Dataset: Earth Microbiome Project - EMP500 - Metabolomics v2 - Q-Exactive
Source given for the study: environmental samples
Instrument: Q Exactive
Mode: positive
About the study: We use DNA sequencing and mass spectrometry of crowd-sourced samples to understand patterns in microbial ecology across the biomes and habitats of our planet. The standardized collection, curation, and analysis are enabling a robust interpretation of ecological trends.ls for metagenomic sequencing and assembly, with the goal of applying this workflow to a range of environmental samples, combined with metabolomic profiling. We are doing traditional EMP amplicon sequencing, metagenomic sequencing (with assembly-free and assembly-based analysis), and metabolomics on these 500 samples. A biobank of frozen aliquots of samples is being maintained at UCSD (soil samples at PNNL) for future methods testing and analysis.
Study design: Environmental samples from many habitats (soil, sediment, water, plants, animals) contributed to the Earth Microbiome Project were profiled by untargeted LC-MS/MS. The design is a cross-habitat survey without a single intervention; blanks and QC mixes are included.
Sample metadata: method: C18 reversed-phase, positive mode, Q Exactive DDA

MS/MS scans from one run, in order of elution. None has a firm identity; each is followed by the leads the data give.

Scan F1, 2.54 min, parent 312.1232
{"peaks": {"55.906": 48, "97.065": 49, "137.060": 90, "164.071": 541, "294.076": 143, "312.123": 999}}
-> Ion C18H18NO4+, likely [M+H]+ of C18H17NO4; structure open. Estimated probability 0.72.

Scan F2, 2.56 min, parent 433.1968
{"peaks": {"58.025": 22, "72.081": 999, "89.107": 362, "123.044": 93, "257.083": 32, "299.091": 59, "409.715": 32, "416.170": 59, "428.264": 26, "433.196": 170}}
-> Low-mass fragments fit 123.044 C7H7O2+, 89.107 C4H13N2+, 72.081 C4H10N+. Ranked ion formulas (unconfirmed): C22H29N2O7+ (78% of fragment height). The first would be C22H28N2O7 as [M+H]+.

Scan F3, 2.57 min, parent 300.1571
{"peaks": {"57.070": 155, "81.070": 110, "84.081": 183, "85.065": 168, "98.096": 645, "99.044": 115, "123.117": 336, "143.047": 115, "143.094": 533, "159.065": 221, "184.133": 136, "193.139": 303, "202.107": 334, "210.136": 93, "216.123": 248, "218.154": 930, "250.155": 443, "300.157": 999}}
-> Tentative composition C16H23NNaO3+. Estimated probability 0.52.

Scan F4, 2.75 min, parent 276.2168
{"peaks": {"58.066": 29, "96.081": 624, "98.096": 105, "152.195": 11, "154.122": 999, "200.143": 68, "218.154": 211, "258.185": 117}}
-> Ion formula C14H30NO4+; adduct and structure open. A better scan would help confirm this.

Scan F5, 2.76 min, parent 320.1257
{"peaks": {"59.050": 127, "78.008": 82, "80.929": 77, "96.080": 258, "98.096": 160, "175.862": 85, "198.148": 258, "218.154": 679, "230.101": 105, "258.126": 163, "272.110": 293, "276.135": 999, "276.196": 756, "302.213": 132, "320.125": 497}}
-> Mass differences fit CO2 to 276.135. Tentative composition C15H23KNO4+. This ion alone may not settle the call. Estimated probability 0.56.

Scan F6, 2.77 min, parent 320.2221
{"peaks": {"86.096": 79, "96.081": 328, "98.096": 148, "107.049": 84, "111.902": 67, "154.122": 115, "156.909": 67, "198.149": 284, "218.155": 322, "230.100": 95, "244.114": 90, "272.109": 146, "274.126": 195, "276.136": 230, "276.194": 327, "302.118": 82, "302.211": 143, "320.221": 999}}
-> Mass differences fit H2O to 302.211. Ion C19H30NO3+, likely [M+H]+ of C19H29NO3; structure open. Estimated probability 0.72.

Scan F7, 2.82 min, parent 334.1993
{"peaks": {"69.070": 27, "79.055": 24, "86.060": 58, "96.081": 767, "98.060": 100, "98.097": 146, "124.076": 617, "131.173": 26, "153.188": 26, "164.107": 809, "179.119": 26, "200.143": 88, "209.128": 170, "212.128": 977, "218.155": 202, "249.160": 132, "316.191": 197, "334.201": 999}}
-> Low-mass fragments fit 164.107 C10H14NO+, 124.076 C7H10NO+, 96.081 C6H10N+. Ranked ion formulas (unconfirmed): C17H29NNaO4+ (77% of fragment height).

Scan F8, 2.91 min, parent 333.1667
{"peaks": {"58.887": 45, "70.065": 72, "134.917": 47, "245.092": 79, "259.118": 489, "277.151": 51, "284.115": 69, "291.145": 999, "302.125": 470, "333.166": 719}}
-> Mass differences fit CH5N to 302.125. Tentative composition C15H21N6O3+. A better scan would help confirm this. Estimated probability 0.69.

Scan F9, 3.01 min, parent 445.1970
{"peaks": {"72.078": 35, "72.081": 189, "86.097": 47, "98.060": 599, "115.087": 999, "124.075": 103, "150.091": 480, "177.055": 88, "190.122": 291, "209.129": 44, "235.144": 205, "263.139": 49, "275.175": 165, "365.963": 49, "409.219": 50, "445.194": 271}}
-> Low-mass fragments fit 150.091 C9H12NO+, 115.087 C5H11N2O+, 98.060 C5H8NO+. Ranked ion formulas (unconfirmed): C23H29N2O7+ (90% of fragment height). The first would be C23H28N2O7 as [M+H]+.

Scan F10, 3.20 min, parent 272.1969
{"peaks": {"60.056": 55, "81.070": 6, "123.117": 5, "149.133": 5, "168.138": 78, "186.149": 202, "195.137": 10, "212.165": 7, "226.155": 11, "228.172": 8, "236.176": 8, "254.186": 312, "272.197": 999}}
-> Mass differences fit H2O to 254.186. Ion C13H26N3O3+, likely [M+H]+ of C13H25N3O3; structure open. A better scan would help confirm this. Estimated probability 0.70.

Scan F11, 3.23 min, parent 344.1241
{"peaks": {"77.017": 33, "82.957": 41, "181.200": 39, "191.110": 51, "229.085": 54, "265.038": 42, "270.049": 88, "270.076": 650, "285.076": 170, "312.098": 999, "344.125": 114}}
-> Mass differences fit CH4O to 312.098. Ranked ion formulas (unconfirmed): C17H18N3O5+ (65% of fragment height). The first would be C17H17N3O5 as [M+H]+.

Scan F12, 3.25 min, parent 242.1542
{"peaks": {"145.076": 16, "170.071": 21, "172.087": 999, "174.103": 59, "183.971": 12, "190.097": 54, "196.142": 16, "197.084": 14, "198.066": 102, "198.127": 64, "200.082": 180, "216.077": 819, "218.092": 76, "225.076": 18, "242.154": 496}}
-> Low-mass fragments fit 174.103 C10H12N3+, 172.087 C10H10N3+.

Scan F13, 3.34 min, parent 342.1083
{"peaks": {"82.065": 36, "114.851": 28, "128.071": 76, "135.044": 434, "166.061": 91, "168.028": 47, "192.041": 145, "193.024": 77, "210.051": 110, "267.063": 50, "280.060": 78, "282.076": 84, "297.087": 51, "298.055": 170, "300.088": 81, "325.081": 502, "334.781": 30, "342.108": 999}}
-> Mass differences fit NH3 to 325.081, CH3NO to 297.087. Tentative composition C17H16N3O5+. Estimated probability 0.84.

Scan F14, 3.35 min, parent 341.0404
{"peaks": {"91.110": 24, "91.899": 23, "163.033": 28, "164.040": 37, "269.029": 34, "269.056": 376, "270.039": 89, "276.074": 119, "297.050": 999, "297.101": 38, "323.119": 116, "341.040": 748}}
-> Mass differences fit CO2 to 297.050. Ranked ion formulas (unconfirmed): C16H9N2O7+ (52% of fragment height). The first would be C16H8N2O7 as [M+H]+.

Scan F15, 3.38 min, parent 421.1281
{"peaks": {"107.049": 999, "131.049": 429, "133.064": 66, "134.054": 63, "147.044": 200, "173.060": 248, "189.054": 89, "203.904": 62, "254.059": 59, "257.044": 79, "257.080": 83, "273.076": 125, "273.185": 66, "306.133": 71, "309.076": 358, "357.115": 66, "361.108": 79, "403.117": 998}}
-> Mass differences fit H2O to 403.117. Ion C24H21O7+, likely [M+H]+ of C24H20O7; structure open. Estimated probability 0.87.

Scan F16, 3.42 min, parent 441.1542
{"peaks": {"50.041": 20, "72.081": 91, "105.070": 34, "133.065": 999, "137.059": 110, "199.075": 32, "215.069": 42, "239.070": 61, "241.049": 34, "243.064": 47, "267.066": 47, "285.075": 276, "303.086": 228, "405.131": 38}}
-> Tentative composition C24H25O8+. Estimated probability 0.82.

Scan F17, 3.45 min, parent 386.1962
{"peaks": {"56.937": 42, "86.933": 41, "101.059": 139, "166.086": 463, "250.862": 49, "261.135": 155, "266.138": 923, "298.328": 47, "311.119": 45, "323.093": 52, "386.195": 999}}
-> Tentative composition C22H28NO5+. Estimated probability 0.66.

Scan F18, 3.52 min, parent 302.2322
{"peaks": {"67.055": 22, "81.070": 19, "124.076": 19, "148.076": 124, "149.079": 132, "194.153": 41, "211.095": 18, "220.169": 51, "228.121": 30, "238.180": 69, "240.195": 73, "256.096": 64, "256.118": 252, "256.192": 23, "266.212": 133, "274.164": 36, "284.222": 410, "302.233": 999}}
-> Mass differences fit H2O to 284.222, 2 H2O to 266.212. Tentative composition C16H32NO4+. Estimated probability 0.84.

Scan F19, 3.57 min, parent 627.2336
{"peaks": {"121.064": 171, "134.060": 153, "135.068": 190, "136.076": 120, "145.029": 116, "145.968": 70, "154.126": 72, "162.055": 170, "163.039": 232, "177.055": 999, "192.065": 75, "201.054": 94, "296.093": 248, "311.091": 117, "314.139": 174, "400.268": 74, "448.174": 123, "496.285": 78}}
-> Low-mass fragments fit 136.076 C8H10NO+. Ranked ion formulas (unconfirmed): C35H35N2O9+ (82% of fragment height).

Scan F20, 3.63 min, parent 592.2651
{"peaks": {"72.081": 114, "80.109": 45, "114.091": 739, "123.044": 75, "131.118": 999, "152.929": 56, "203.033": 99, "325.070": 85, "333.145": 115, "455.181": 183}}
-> Tentative composition C32H38N3O8+. Estimated probability 0.72.

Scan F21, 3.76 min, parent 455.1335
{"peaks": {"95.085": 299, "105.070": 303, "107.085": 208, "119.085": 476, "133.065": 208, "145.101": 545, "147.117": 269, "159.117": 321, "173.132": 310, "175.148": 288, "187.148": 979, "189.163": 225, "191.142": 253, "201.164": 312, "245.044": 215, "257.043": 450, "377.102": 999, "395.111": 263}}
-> Mass differences fit C2H4O2 to 395.111. Tentative composition C24H23O9+. A better scan would help confirm this. Estimated probability 0.74.

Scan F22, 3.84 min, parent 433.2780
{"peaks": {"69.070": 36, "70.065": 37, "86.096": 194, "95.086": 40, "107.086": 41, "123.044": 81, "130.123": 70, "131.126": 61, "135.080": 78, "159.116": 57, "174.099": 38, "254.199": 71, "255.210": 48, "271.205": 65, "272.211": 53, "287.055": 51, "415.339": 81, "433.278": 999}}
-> Low-mass fragments fit 135.080 C9H11O+, 123.044 C7H7O2+, 86.096 C5H12N+. Commonly read as 86.096 (leucine or isoleucine immonium), though other structures fit.

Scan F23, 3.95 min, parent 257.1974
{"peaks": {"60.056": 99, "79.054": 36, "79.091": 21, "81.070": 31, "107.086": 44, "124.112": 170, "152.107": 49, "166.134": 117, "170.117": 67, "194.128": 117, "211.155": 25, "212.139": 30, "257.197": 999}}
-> Mass differences fit C2H7N to 212.139, C2H6O to 211.155, C3H9NO2 to 166.134. Low-mass fragments fit 170.117 C9H16NO2+, 166.134 C9H16N3+, 124.112 C8H14N+. Ranked ion formulas (unconfirmed): C12H25N4O2+ (95% of fragment height). The first would be C12H24N4O2 as [M+H]+.

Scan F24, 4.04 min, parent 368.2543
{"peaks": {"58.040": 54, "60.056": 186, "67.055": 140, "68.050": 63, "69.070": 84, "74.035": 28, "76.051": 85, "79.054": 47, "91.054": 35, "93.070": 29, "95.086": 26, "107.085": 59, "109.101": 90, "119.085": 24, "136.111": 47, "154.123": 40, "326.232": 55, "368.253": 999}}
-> Tentative composition C19H34N3O4+. Estimated probability 0.89.

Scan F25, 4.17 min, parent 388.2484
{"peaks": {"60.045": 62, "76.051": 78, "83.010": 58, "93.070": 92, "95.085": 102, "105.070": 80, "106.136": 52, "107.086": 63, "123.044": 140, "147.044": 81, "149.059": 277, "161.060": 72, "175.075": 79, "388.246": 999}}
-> Tentative composition C23H34NO4+. Estimated probability 0.75.
Candidates for C23H33NO4 [M+H]+, with the chance of each: 0.18 CCCCC(C)(C)C(O)C=CC1CCC(=O)N1CCc1ccc(C(=O)O)cc1; 0.06 CCCCC(O)(CC)CC=CC1CCC(=O)N1CCc1ccc(C(=O)O)cc1; 0.05 CCCCC(O)(CC)CC=CC1CCC(=O)N1CCc1ccccc1C(=O)O; 0.71 none of these
